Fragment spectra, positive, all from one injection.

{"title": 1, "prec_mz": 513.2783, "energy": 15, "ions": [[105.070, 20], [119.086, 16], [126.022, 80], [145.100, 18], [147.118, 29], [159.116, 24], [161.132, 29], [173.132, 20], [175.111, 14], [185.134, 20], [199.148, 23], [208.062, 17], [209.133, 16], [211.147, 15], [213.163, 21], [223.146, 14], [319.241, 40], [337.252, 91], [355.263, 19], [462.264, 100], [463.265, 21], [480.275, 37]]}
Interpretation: Not annotated. The spectrum may be mixed. Retention time: 393 s.

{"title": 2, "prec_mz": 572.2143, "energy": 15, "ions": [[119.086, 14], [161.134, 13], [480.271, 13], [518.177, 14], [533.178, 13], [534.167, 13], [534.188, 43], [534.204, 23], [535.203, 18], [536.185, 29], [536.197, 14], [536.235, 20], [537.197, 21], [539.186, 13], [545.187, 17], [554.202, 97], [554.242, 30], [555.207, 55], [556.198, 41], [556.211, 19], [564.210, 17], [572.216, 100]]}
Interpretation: Unknown. The spectrum may be mixed. Retention time: 398 s.

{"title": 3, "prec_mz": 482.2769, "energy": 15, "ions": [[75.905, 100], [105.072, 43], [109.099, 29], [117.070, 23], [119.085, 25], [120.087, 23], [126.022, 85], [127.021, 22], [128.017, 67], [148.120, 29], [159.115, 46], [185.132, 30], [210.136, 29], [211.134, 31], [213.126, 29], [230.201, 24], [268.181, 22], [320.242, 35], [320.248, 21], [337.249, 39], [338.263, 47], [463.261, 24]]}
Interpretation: Unknown. Retention time: 405 s.

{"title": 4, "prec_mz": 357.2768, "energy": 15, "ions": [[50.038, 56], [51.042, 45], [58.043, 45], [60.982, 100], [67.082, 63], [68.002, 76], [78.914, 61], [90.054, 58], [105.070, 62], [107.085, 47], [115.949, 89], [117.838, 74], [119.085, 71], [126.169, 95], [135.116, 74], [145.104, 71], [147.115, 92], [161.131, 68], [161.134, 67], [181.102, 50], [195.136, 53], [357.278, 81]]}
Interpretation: Tentative composition C24H37O2+. Some main peaks are unassigned, so the spectrum may be mixed. Retention time: 421 s.

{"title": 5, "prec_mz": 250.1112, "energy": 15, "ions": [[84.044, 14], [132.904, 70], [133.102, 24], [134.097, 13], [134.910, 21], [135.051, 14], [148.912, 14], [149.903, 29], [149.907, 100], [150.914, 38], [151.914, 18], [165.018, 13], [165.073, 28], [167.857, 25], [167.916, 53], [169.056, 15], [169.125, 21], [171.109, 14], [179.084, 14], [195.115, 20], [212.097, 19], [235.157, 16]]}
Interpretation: Unknown. Retention time: 427 s.

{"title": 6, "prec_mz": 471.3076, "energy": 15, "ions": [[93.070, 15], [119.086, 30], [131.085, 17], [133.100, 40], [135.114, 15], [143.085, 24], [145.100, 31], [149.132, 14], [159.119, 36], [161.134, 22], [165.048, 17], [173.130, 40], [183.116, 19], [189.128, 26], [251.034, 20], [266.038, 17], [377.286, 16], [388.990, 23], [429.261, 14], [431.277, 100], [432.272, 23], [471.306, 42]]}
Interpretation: Tentative composition C29H43O5+. Retention time: 432 s.

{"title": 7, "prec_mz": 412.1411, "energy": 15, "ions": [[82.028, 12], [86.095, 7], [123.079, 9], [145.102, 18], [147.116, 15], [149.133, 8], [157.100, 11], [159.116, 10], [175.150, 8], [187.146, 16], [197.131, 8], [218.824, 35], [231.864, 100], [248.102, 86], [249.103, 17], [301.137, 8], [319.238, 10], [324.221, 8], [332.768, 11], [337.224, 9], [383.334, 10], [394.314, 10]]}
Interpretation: Unknown. Retention time: 435 s.

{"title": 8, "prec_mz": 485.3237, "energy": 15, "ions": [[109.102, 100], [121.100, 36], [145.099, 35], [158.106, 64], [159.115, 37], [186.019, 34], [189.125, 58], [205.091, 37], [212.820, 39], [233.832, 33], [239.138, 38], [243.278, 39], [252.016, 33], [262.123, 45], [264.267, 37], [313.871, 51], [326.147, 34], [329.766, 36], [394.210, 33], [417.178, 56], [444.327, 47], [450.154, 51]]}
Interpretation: Tentative composition C30H45O5+. Some main peaks are unassigned, so the spectrum may be mixed. Retention time: 462 s.

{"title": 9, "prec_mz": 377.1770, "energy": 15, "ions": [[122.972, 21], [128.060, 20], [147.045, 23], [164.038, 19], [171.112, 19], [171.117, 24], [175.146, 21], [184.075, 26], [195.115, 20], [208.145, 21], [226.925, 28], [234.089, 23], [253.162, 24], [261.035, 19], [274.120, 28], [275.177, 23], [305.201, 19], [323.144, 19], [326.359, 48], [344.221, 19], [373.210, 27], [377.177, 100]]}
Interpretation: No annotation. Retention time: 481 s.

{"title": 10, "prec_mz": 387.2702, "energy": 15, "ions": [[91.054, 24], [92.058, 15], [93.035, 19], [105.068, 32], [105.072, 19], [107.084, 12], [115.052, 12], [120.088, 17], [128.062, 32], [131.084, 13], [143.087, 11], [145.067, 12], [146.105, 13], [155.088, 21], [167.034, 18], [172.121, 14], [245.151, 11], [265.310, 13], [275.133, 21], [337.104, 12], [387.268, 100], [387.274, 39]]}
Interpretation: No annotation. Retention time: 508 s.

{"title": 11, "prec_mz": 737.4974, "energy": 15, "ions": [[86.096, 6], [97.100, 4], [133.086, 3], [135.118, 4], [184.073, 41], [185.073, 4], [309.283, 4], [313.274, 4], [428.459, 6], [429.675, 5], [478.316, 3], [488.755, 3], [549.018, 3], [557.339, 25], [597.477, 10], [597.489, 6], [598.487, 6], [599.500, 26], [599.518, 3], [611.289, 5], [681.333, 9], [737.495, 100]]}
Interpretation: No annotation. Retention time: 554 s.

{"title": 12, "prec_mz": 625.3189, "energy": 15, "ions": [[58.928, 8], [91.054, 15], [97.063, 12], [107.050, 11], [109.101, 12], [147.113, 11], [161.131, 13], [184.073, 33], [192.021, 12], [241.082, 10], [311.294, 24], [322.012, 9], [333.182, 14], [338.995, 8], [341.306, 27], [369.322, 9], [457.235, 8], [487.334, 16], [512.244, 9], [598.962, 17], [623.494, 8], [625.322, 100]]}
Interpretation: No annotation. Retention time: 593 s.

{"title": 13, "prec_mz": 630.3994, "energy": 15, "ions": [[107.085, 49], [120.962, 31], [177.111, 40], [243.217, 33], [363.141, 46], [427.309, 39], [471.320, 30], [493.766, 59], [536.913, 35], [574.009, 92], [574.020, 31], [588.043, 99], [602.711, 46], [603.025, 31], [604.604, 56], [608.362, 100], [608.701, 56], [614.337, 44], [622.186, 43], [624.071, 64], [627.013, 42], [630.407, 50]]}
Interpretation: Unassigned. The spectrum may be mixed. Retention time: 622 s.

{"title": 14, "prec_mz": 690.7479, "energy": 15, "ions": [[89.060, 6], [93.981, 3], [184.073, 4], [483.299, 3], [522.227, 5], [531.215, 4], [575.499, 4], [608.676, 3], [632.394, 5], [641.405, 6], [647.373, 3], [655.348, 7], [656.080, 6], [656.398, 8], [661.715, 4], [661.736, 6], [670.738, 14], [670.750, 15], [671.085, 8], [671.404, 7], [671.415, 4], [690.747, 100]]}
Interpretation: Unassigned. The spectrum may be mixed. Retention time: 662 s.

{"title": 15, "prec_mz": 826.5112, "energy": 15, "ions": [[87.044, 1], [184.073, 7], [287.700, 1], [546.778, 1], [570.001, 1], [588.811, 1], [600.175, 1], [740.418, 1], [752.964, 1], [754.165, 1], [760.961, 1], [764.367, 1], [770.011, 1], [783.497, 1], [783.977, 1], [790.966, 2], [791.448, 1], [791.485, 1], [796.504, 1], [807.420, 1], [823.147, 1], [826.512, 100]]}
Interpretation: No confident match or formula. The spectrum may be mixed. Retention time: 670 s.

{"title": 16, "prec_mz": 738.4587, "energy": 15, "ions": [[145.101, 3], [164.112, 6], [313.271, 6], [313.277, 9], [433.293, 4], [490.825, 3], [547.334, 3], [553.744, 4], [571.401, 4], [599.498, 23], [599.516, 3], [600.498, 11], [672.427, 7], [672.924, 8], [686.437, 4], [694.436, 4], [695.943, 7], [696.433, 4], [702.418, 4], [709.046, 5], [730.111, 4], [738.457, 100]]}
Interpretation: No confident match or formula. Retention time: 675 s.

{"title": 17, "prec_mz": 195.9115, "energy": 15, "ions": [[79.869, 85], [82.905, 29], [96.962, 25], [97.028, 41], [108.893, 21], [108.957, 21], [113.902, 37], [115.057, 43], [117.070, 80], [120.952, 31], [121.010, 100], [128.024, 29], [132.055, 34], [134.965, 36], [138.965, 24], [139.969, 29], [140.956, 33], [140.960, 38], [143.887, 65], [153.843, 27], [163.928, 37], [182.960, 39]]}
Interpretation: No annotation. Retention time: 876 s.

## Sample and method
Instrument: Waters SYNAPT G2-S
